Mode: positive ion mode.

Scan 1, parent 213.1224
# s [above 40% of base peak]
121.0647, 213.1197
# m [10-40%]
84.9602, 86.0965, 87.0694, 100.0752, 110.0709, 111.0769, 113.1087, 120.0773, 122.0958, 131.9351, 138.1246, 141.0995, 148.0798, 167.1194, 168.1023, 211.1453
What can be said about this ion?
Ion formula probably C10H17N2O3+. A better scan would help confirm this. Much of the strong signal is not assigned to this ion. RT 116 s.

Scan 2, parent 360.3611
# s [above 40% of base peak]
91.0538 [C7H7+]
# m [10-40%]
90.9772, 92.0575, 268.2995 [C18H38N+ loss of C7H8], 269.3023, 360.3636 [precursor]
# w [below 10%]
117.0380, 133.1034, 154.0939, 158.9682, 171.9644, 184.2055, 317.2181, 325.3695, 326.6829, 328.2754, 358.3350, 358.3747
Best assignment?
[M]+ of C25H46N; a weak lead is Cetalkonium, CCCCCCCCCCCCCCCC[N+](C)(C)Cc1ccccc1 or something close to it. Likely class: Benzene and substituted derivatives. Confidence 0.58. RT 383 s.
Structure candidates for C25H46N [M]+, most likely first: 58% Cetalkonium, CCCCCCCCCCCCCCCC[N+](C)(C)Cc1ccccc1; 42% other

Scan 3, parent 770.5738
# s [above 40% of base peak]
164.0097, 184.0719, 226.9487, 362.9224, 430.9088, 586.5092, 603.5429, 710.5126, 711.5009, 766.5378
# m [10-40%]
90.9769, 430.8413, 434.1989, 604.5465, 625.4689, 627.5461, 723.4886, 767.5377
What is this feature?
Precursor loses C3H9N to 711.5009. RT 406 s.

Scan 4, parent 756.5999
# s [above 40% of base peak]
184.0729 [C5H15NO4P+]
# m [10-40%]
688.6170, 689.6340
# w [below 10%]
85.1009, 146.9807, 185.0757, 226.9523, 264.2630, 265.2547, 352.8938, 379.9204, 414.2496, 618.9851, 670.9897, 690.6293, 691.6288, 694.5396, 697.4771
Identity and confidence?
Ion formula probably C42H83N3O6P+. Confidence 0.61. RT 407 s.

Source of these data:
Source: Cutibacterium acnes
MS platform: maXis
Time: 72 h anaerobic incubation
Method: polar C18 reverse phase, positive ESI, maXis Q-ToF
Medium: fecal culture medium with bile salts
Extract: methanol
Strain: Propionibacterium acnes HL025PA2
Material: bacterial culture
Data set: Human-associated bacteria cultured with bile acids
